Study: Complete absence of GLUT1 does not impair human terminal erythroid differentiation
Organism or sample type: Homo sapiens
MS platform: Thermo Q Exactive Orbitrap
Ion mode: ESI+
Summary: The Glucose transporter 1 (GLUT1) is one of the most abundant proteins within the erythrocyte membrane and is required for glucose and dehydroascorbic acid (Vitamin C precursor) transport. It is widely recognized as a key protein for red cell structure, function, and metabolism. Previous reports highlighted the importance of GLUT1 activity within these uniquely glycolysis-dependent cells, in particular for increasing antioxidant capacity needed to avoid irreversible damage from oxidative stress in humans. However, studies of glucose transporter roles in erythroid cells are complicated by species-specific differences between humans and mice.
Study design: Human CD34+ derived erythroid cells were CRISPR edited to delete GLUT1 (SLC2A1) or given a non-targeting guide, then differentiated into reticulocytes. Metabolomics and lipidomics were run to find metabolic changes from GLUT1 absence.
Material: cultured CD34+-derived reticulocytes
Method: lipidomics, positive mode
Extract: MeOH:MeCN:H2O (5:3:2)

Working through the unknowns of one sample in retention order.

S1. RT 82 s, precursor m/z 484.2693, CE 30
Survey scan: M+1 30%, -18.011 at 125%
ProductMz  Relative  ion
60.9879  11.52
83.9576  11.05
89.9517  12.41
91.9803  12.10
92.1007  19.29
135.0809  58.25  C9H11O+
161.0265  12.27
209.1173  100.00  C12H17O3+
294.2086  12.87
404.8364  14.67
ID: Tentative composition C28H38NO6+. Confidence 0.78.

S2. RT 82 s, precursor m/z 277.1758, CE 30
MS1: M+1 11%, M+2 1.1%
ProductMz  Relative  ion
63.8936  6.71
86.0503  6.92
92.1019  18.63
100.0761  31.40  C5H10NO+ loss of C7H15NO4
103.0676  7.10
112.0758  18.08  C6H10NO+ loss of C6H15NO4
130.0862  45.68  C6H12NO2+ loss of C6H13NO3
174.1121  75.63  C8H16NO3+ loss of C4H9NO2
277.1754  100.00  C12H25N2O5+ precursor
ID: Tentative composition C12H25N2O5+. The call may need more than this one scan. Confidence 0.67.

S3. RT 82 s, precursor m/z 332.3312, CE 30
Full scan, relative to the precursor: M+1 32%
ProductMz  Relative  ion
67.0425  22.34
73.9864  21.67
88.0123  22.33
91.0546  54.10  C7H7+
119.0863  33.28  C9H11+
208.8812  23.84
240.2690  33.72  C16H34N+ loss of C7H8
261.7373  25.05
298.9514  28.81
332.3310  100.00  C23H42N+ precursor
ID: [M]+ of C23H42N; a weak lead is Benzyl-dimethyl-tetradecylammonium, CCCCCCCCCCCCCC[N+](C)(C)Cc1ccccc1 or something close to it. Confidence 0.61.
Candidates, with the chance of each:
Benzyl-dimethyl-tetradecylammonium, CCCCCCCCCCCCCC[N+](C)(C)Cc1ccccc1 as [M]+: 61%
N-benzylhexadecan-1-amine, CCCCCCCCCCCCCCCCNCc1ccccc1 as [M+H]+: 5%
Piptamine(antibiotic), CCCCCCCCCCCCCCCN(C)Cc1ccccc1 as [M+H]+: 5%
none of these: 29%

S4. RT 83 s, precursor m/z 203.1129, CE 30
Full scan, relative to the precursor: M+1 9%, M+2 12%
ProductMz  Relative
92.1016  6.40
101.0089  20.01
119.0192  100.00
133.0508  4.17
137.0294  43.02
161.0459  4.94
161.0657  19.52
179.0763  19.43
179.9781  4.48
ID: Reads as magnesium adduct ion (MgC8H19O4+). Confidence 0.80.

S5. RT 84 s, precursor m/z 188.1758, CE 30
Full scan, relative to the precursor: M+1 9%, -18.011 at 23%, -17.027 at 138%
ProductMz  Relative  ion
72.0815  100.00  C4H10N+ (piece *CCCCN)
100.0762  74.12  C5H10NO+ (piece *CCCNC(C)=O)
137.0590  11.30
140.1769  10.68
171.1492  29.74  C9H19N2O+ loss of NH3
188.1758  22.49  C9H22N3O+ precursor
ID: [M+H]+ of C9H21N3O, probably N1-Acetylspermidine, CC(=O)NCCCNCCCCN. Confidence 0.71.
Candidates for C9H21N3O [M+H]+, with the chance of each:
N1-Acetylspermidine, CC(=O)NCCCNCCCCN: 71%
none of these: 29%

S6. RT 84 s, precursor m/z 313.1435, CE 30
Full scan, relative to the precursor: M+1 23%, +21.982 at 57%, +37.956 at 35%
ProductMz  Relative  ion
52.0343  9.59
91.0547  100.00  C7H7+
92.8907  9.21
149.0234  28.83  C8H5O3+ loss of C11H16O
157.1801  10.27
188.0287  12.27
ID: [M+H]+ of C19H20O4; a weak lead is Benzyl butyl phthalate, CCCCOC(=O)c1ccccc1C(=O)OCc1ccccc1 or something close to it. Likely class: Benzene and substituted derivatives. Confidence 0.66.
Candidates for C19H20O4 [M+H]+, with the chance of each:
Benzyl butyl phthalate, CCCCOC(=O)c1ccccc1C(=O)OCc1ccccc1: 66%
none of these: 34%

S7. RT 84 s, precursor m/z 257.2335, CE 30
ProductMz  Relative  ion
67.0893  20.84
84.0814  31.05  C5H10N+ loss of C8H19N3O
100.0762  100.00  C5H10NO+ loss of C8H19N3
159.8272  18.99
169.1335  75.15  C9H17N2O+ loss of C4H12N2
248.1913  17.47
ID: Ion C13H29N4O+, likely [M+H]+ of C13H28N4O; structure open. Confidence 0.71. The spectrum may be mixed.

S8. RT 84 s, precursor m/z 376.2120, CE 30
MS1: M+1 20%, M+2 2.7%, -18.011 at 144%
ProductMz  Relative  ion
83.0014  8.83
135.0806  78.52  C9H11O+
161.0957  16.58
191.1063  100.00
209.1173  78.17  C12H17O3+ loss of C9H13NO2
280.0956  10.24
ID: The ion is C21H30NO5+. Another ion of the same compound would help confirm this. Confidence 0.98.

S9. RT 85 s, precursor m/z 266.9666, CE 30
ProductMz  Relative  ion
52.9552  9.71
53.0378  10.63
54.0629  11.08
55.0391  10.05
57.0234  15.04
92.1041  51.12
98.9846  100.00  H4O4P+ loss of C3H5O6P
119.0687  14.29
140.9948  81.20  C2H6O5P+ loss of CH3O5P
168.9895  86.18  C3H6O6P+ loss of H3PO4
ID: Tentatively 2,3-Bisphosphoglyceric acid, O=C(O)C(COP(=O)(O)O)OP(=O)(O)O (C3H8O10P2, [M+H]+). Confidence 0.54. The spectrum may be mixed.
Candidates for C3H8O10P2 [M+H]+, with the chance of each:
2,3-Bisphosphoglyceric acid, O=C(O)C(COP(=O)(O)O)OP(=O)(O)O: 54%
1,3-Bisphosphoglyceric acid, O=C(OP(=O)(O)O)C(O)COP(=O)(O)O: 21%
none of these: 25%

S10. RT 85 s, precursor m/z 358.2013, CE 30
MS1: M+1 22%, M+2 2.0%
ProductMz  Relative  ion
92.1027  18.33
103.1324  7.05
135.0804  20.98  C9H11O+
161.0952  14.22
166.8130  6.71
191.1065  100.00  C12H15O2+ (piece *C(C)(C)c1ccc(OCC2CO2)cc1)
272.3157  7.74
348.1453  8.81
358.1979  9.03
ID: [M+NH4]+ of C21H24O4, probably Bisphenol A diglycidyl ether, CC(C)(c1ccc(OCC2CO2)cc1)c1ccc(OCC2CO2)cc1. Likely class: Benzene and substituted derivatives. This scan alone may not settle the call. Confidence 0.87.
Candidates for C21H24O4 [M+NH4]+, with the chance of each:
Bisphenol A diglycidyl ether, CC(C)(c1ccc(OCC2CO2)cc1)c1ccc(OCC2CO2)cc1: 87%
none of these: 13%

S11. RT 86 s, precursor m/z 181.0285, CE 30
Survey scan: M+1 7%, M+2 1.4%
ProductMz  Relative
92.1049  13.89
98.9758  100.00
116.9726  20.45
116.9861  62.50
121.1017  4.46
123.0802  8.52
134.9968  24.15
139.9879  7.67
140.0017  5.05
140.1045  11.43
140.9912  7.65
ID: Reads as inorganic or metal-containing ion. Confidence 0.80.

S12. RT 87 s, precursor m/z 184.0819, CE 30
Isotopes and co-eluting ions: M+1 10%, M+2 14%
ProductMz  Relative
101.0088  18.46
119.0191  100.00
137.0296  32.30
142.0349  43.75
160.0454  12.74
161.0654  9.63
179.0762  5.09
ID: Reads as magnesium adduct ion (MgC7H14NO3+). Confidence 0.67.

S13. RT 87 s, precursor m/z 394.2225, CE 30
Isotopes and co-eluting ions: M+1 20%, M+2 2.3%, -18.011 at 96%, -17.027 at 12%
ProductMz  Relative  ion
112.9361  4.02
135.0807  39.14  C9H11O+
209.1172  100.00  C12H17O3+ (piece *C(C)(C)c1ccc(OCC(O)CO)cc1)
209.1824  4.51
243.0762  4.10
272.2521  4.28
ID: [M+NH4]+ of C21H28O6, probably Bisphenol A bis(2,3-dihydroxypropyl) ether, CC(C)(c1ccc(OCC(O)CO)cc1)c1ccc(OCC(O)CO)cc1. Confidence 0.84.
Candidates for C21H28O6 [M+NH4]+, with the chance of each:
Bisphenol A bis(2,3-dihydroxypropyl) ether, CC(C)(c1ccc(OCC(O)CO)cc1)c1ccc(OCC(O)CO)cc1: 84%
none of these: 16%

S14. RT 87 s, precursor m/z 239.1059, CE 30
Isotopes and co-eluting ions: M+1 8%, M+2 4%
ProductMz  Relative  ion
52.9698  2.76
82.8962  3.32
89.0602  16.70  C4H9O2+ loss of C4H10N2O2S
92.1005  4.91
92.1055  6.21
96.0758  3.95
131.1178  7.09  C6H15N2O+ loss of C2H4O3S
133.0856  7.73  C6H13O3+ loss of C2H6N2OS
230.0384  4.77
239.1057  100.00  C8H19N2O4S+ precursor
ID: Tentatively 4-(2-Hydroxyethyl)-1-piperazineethanesulfonic acid, O=S(=O)(O)CCN1CCN(CCO)CC1 (C8H18N2O4S, [M+H]+). This scan alone may not settle the call. Confidence 0.51.
Candidates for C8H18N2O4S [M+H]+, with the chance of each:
4-(2-Hydroxyethyl)-1-piperazineethanesulfonic acid, O=S(=O)(O)CCN1CCN(CCO)CC1: 51%
none of these: 49%

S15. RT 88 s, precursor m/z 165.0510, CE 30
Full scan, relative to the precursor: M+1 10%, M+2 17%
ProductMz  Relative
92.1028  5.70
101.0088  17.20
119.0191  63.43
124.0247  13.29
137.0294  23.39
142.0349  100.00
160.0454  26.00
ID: Reads as magnesium adduct ion (MgC6H9N2O2+). Confidence 0.94.

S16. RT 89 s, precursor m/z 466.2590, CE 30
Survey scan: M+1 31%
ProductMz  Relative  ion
83.9154  14.73
91.0547  19.73  C7H7+
93.0411  16.22
108.8849  15.55
135.0806  36.23  C9H11O+
146.1593  14.18
153.9578  15.36
191.1066  100.00  C12H15O2+
209.1169  37.13
392.3522  17.86
ID: Tentative composition C28H36NO5+. This scan alone may not settle the call. Confidence 0.86.
